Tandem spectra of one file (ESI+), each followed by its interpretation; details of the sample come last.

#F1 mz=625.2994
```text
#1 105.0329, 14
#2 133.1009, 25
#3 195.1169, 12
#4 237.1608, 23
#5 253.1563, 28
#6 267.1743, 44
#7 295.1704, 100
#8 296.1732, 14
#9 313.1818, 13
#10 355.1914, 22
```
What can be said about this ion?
The ion is C35H45O10+. This ion alone may not settle the call. Elutes at 9.0 min.

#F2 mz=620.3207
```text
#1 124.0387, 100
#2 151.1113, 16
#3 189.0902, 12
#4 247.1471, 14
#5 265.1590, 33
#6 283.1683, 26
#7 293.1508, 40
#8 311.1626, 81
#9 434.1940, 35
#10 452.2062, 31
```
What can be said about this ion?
Low-mass fragments fit 151.1113 C10H15O+. No confident formula. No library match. Elutes at 8.3 min.

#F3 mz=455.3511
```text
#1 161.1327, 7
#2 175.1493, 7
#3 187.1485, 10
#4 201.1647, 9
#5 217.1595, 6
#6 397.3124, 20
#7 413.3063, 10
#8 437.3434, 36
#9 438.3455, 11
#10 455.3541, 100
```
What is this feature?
No confident formula. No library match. Elutes at 9.0 min.

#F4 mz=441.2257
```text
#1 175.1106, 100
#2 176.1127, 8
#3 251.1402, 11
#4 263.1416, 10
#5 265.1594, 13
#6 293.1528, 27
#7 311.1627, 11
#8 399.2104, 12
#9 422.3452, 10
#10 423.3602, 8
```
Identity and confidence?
Best ion formula, uncertain: C26H33O6+. Confidence 0.59. Elutes at 8.2 min.
Peak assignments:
  m/z 175.1106 C12H15O+
  m/z 263.1416 C19H19O+
  m/z 293.1528 C20H21O2+
  m/z 311.1627 C20H23O3+

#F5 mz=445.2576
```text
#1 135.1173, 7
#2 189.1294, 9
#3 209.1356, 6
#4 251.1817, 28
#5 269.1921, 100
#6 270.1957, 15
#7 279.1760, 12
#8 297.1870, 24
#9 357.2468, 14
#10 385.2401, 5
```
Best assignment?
Best ion formula, uncertain: C26H37O6+. A better scan would help confirm this. Elutes at 8.7 min.

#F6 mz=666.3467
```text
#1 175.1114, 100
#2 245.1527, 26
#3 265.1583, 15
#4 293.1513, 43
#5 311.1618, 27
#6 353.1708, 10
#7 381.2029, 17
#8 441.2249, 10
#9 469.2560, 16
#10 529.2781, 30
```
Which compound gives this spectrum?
Best ion formula, uncertain: C34H52NO12+. Confidence 0.53. Elutes at 8.1 min.
Peak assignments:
  m/z 175.1114 C12H15O+
  m/z 245.1527 C16H21O2+
  m/z 265.1583 C19H21O+
  m/z 293.1513 C20H21O2+
  m/z 311.1618 C20H23O3+
  m/z 381.2029 C24H29O4+
  m/z 441.2249 C26H33O6+
  m/z 469.2560 C28H37O6+
  m/z 529.2781 C30H41O8+

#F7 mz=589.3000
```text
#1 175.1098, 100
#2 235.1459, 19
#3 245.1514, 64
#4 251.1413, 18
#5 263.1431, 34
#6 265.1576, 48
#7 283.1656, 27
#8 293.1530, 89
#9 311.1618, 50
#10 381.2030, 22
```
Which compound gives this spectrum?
The ion is C32H45O10+. Confidence 0.98. Elutes at 8.2 min.
Peak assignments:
  m/z 235.1459 C18H19+
  m/z 245.1514 C16H21O2+
  m/z 251.1413 C18H19O+
  m/z 263.1431 C19H19O+
  m/z 265.1576 C19H21O+
  m/z 293.1530 C20H21O2+
  m/z 311.1618 C20H23O3+
  m/z 381.2030 C24H29O4+

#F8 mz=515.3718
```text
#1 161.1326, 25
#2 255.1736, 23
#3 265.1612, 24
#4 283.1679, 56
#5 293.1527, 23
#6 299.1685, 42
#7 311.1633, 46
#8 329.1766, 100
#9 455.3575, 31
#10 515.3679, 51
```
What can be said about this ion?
Best ion formula, uncertain: C32H51O5+. Elutes at 8.8 min.

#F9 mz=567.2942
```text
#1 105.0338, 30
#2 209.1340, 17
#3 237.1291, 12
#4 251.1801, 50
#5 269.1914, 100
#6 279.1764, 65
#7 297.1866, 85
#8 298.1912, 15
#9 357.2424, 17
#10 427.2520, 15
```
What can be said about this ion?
The ion is C33H43O8+. Elutes at 8.7 min.

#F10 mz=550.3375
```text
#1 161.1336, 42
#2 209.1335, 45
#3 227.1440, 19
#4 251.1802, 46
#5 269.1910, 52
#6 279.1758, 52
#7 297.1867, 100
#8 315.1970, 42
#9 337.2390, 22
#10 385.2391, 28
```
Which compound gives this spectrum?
No confident formula. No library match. Elutes at 8.8 min.

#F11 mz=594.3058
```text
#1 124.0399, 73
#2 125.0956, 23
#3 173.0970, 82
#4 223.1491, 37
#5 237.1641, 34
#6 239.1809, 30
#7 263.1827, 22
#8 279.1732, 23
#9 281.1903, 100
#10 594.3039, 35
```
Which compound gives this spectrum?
No confident formula. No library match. Elutes at 8.9 min.

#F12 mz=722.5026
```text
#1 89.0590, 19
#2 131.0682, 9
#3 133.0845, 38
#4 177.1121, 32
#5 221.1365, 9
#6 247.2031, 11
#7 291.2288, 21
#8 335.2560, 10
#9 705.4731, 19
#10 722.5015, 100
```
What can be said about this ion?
Tentatively CCCCCCCCCc1ccc(OCCOCCOCCOCCOCCOCCOCCOCCOCCOCCOCCO)cc1 or a related isomer (C37H68O12, [M+NH4]+). Confidence 0.52. Elutes at 8.0 min.
Ranked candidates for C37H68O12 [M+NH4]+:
  39% CCCCCCCCCc1ccc(OCCOCCOCCOCCOCCOCCOCCOCCOCCOCCOCCO)cc1
  5% CCCCCCC(C)(C)c1ccc(OCCOCCOCCOCCOCCOCCOCCOCCOCCOCCOCCO)cc1
  5% CCC(C)CCC(CC)c1ccc(OCCOCCOCCOCCOCCOCCOCCOCCOCCOCCOCCO)cc1
  4% CCCCCC(C)(CC)c1ccc(OCCOCCOCCOCCOCCOCCOCCOCCOCCOCCOCCO)cc1
  47% not listed
Peak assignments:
  m/z 89.0590 C4H9O2+
  m/z 133.0845 C6H13O3+
  m/z 177.1121 C8H17O4+
  m/z 221.1365 C10H21O5+
  m/z 247.2031 C17H27O+
  m/z 291.2288 C19H31O2+
  m/z 335.2560 C21H35O3+
  m/z 705.4731 C37H69O12+ loss of NH3
  m/z 722.5015 C37H72NO12+ precursor

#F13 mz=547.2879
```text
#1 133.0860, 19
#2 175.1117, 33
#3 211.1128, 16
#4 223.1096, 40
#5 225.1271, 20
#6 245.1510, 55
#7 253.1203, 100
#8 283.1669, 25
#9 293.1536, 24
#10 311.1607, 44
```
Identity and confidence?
Best ion formula, uncertain: C30H43O9+. Confidence 0.77. Elutes at 8.2 min.
Peak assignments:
  m/z 175.1117 C12H15O+
  m/z 223.1096 C16H15O+
  m/z 225.1271 C16H17O+
  m/z 245.1510 C16H21O2+
  m/z 253.1203 C17H17O2+
  m/z 283.1669 C19H23O2+
  m/z 293.1536 C20H21O2+

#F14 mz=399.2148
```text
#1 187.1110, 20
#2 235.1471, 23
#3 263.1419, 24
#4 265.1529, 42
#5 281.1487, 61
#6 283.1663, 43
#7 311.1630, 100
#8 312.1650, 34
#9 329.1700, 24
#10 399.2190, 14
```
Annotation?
Best ion formula, uncertain: C24H31O5+. A better scan would help confirm this. Elutes at 8.4 min.

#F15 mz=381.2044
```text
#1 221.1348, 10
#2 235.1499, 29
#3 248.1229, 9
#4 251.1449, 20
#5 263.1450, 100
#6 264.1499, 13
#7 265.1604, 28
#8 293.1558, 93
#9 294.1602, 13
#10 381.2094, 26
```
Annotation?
Best ion formula, uncertain: C22H30NaO4+. This ion alone may not settle the call. Elutes at 8.6 min.

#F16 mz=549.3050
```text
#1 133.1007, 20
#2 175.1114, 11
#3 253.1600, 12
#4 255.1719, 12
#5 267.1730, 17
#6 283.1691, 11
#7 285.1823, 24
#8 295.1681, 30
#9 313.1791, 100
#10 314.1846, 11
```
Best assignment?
Best ion formula, uncertain: C30H45O9+. Confidence 0.81. Elutes at 8.1 min.
Peak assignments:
  m/z 175.1114 C12H15O+
  m/z 255.1719 C18H23O+
  m/z 267.1730 C19H23O+
  m/z 283.1691 C19H23O2+
  m/z 285.1823 C19H25O2+
  m/z 295.1681 C20H23O2+
  m/z 313.1791 C20H25O3+

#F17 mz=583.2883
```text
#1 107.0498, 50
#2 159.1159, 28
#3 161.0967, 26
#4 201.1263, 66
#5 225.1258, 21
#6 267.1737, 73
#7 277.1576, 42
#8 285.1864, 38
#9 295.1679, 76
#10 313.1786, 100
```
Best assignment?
Best ion formula, uncertain: C33H43O9+. Likely class: Prenol lipids. Confidence 0.87. Elutes at 8.1 min.
Peak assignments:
  m/z 159.1159 C12H15+
  m/z 201.1263 C14H17O+
  m/z 225.1258 C16H17O+
  m/z 267.1737 C19H23O+
  m/z 277.1576 C20H21O+
  m/z 295.1679 C20H23O2+
  m/z 313.1786 C20H25O3+

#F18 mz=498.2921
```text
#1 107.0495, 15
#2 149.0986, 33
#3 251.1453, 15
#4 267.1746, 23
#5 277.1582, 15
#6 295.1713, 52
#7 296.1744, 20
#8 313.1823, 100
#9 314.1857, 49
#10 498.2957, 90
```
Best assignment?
Low-mass fragments fit 107.0495 C7H7O+. No confident formula. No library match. Elutes at 8.8 min.

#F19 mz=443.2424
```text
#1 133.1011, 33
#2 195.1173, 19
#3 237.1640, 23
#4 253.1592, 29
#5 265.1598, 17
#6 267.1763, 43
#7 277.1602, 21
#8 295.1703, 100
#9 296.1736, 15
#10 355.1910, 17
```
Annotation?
No confident formula. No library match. Elutes at 8.9 min.

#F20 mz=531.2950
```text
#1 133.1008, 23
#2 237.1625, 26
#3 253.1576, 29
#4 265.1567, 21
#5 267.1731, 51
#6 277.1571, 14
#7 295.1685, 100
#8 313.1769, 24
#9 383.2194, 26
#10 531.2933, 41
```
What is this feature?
Best ion formula, uncertain: C30H43O8+. Confidence 0.87. Elutes at 8.1 min.
Peak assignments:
  m/z 237.1625 C18H21+
  m/z 253.1576 C18H21O+
  m/z 265.1567 C19H21O+
  m/z 267.1731 C19H23O+
  m/z 277.1571 C20H21O+
  m/z 295.1685 C20H23O2+
  m/z 313.1769 C20H25O3+
  m/z 383.2194 C24H31O4+
  m/z 531.2933 C30H43O8+ precursor

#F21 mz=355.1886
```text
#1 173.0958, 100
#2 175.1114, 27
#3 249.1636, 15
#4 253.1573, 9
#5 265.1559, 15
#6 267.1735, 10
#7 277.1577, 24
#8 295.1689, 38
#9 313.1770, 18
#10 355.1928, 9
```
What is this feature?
C22H27O4+; most likely C22H26O4 as [M+H]+. No structure assigned. Likely class: Steroids and steroid derivatives. Confidence 0.71. Elutes at 8.3 min.
Ranked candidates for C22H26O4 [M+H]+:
  10% C#CC1(OC(C)=O)CCC2C3CC(=O)C4=CC(=O)CCC4C3CCC21C
  9% CC(=O)OC1(C(C)=O)CCC2C3CCC4=CC(=O)CCC4=C3C=CC21C
  81% not listed
Peak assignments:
  m/z 173.0958 C12H13O+
  m/z 175.1114 C12H15O+
  m/z 249.1636 C19H21+
  m/z 253.1573 C18H21O+
  m/z 265.1559 C19H21O+ loss of C3H6O3
  m/z 267.1735 C19H23O+ loss of C3H4O3
  m/z 277.1577 C20H21O+ loss of C2H6O3
  m/z 295.1689 C20H23O2+ loss of C2H4O2
  m/z 313.1770 C20H25O3+ loss of C2H2O
  m/z 355.1928 C22H27O4+ precursor

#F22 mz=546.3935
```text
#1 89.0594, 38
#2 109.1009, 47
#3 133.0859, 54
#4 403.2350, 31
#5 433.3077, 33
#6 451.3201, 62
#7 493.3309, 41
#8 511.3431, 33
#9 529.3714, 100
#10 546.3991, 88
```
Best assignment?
Low-mass fragments fit 109.1009 C8H13+, 89.0594 C4H9O2+. Possible markers: 89.0594 (polyethylene glycol unit). No confident formula. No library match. Elutes at 8.1 min.

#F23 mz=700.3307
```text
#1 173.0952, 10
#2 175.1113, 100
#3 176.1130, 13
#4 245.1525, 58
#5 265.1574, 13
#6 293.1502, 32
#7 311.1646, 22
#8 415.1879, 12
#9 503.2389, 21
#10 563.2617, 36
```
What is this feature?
Best ion formula, uncertain: C37H50NO12+. Confidence 0.79. Elutes at 8.3 min.
Peak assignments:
  m/z 173.0952 C12H13O+
  m/z 175.1113 C12H15O+
  m/z 245.1525 C16H21O2+
  m/z 265.1574 C19H21O+
  m/z 415.1879 C27H27O4+
  m/z 503.2389 C31H35O6+
  m/z 563.2617 C33H39O8+

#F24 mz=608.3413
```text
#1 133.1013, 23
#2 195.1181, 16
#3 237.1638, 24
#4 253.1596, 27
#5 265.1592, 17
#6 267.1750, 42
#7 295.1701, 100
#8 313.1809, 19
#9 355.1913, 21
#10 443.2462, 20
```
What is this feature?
Best ion formula, uncertain: C32H50NO10+. This ion alone may not settle the call. Elutes at 8.9 min.

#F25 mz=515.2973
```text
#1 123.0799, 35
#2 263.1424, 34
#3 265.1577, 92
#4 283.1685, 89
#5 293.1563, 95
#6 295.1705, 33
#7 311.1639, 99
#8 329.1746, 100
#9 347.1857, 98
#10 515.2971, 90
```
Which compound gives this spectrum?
No confident formula. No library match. Elutes at 9.1 min.

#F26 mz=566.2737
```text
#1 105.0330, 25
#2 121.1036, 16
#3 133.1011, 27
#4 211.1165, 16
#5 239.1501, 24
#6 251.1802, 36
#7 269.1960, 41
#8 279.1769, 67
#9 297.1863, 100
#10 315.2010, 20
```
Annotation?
No confident formula. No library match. Elutes at 8.6 min.

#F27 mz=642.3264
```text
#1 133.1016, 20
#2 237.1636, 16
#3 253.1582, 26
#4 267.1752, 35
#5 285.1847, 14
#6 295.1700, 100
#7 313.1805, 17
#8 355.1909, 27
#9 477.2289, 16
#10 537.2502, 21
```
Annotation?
The ion is C35H48NO10+. Elutes at 9.0 min.

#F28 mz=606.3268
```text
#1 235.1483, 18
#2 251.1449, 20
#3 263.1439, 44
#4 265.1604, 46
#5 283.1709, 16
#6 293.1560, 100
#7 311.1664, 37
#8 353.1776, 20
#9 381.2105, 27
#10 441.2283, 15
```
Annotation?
Best ion formula, uncertain: C32H48NO10+. This ion alone may not settle the call. Elutes at 8.7 min.

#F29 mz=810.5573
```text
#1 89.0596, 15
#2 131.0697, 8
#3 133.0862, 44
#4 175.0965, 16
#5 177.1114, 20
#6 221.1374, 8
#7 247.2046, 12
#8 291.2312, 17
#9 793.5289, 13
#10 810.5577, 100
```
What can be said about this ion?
Best ion formula, uncertain: C41H80NO14+. A better scan would help confirm this. Confidence 0.68. Elutes at 8.1 min.
Ranked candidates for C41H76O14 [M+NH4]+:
  32% CCCCCCCCCc1ccc(OCCOCCOCCOCCOCCOCCOCCOCCOCCOCCOCCOCCOCCO)cc1
  68% not listed
Peak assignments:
  m/z 89.0596 C4H9O2+
  m/z 131.0697 C6H11O3+
  m/z 175.0965 C8H15O4+
  m/z 177.1114 C8H17O4+
  m/z 221.1374 C10H21O5+
  m/z 247.2046 C17H27O+
  m/z 291.2312 C19H31O2+
  m/z 793.5289 C41H77O14+ loss of NH3
  m/z 810.5577 C41H80NO14+ precursor

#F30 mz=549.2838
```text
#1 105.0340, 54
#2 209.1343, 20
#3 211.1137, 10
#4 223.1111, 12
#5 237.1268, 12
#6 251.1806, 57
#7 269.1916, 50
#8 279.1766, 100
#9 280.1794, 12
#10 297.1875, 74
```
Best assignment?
The ion is C33H41O7+. Elutes at 8.7 min.

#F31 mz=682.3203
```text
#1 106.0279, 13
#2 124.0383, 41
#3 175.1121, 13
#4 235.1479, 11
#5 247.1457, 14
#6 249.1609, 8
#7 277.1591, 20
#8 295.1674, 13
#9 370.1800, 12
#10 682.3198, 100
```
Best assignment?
Best ion formula, uncertain: C37H48NO11+. This ion alone may not settle the call. Confidence 0.76. Elutes at 8.3 min.
Peak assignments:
  m/z 106.0279 C6H4NO+
  m/z 124.0383 C6H6NO2+
  m/z 235.1479 C18H19+
  m/z 247.1457 C19H19+
  m/z 277.1591 C20H21O+
  m/z 295.1674 C20H23O2+
  m/z 370.1800 C25H24NO2+
  m/z 682.3198 C37H48NO11+ precursor

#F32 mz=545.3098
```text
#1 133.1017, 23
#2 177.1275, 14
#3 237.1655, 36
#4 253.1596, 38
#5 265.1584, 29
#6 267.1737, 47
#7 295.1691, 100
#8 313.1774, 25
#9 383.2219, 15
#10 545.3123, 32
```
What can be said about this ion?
Best ion formula, uncertain: C31H45O8+. Confidence 0.81. Elutes at 9.1 min.
Peak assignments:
  m/z 177.1275 C12H17O+
  m/z 265.1584 C19H21O+
  m/z 267.1737 C19H23O+
  m/z 295.1691 C20H23O2+
  m/z 313.1774 C20H25O3+
  m/z 383.2219 C24H31O4+
  m/z 545.3123 C31H45O8+ precursor

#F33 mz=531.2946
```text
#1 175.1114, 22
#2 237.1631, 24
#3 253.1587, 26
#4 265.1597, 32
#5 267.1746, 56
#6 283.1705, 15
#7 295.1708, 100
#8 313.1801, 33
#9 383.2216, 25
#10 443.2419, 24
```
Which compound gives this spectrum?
Best ion formula, uncertain: C30H43O8+. Confidence 0.87. Elutes at 9.0 min.
Peak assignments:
  m/z 175.1114 C12H15O+
  m/z 237.1631 C18H21+
  m/z 253.1587 C18H21O+
  m/z 267.1746 C19H23O+
  m/z 313.1801 C20H25O3+
  m/z 383.2216 C24H31O4+
  m/z 443.2419 C26H35O6+ loss of C4H8O2

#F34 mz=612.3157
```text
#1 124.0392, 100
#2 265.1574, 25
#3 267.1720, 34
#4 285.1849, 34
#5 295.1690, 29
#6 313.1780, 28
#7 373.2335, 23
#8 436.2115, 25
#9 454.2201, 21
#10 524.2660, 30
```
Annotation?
Best ion formula, uncertain: C34H46NO9+. Confidence 0.55. Elutes at 8.2 min.
Peak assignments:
  m/z 265.1574 C19H21O+
  m/z 267.1720 C19H23O+
  m/z 285.1849 C19H25O2+
  m/z 295.1690 C20H23O2+
  m/z 313.1780 C20H25O3+
  m/z 373.2335 C23H33O4+
  m/z 436.2115 C26H30NO5+
  m/z 454.2201 C26H32NO6+

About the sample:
Source: Euphorbia myrsinites
Mass spectrometer: Maxis II q-TOF
Preparation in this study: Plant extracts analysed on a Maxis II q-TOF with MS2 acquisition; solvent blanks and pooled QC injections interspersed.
Study: Various plant parts
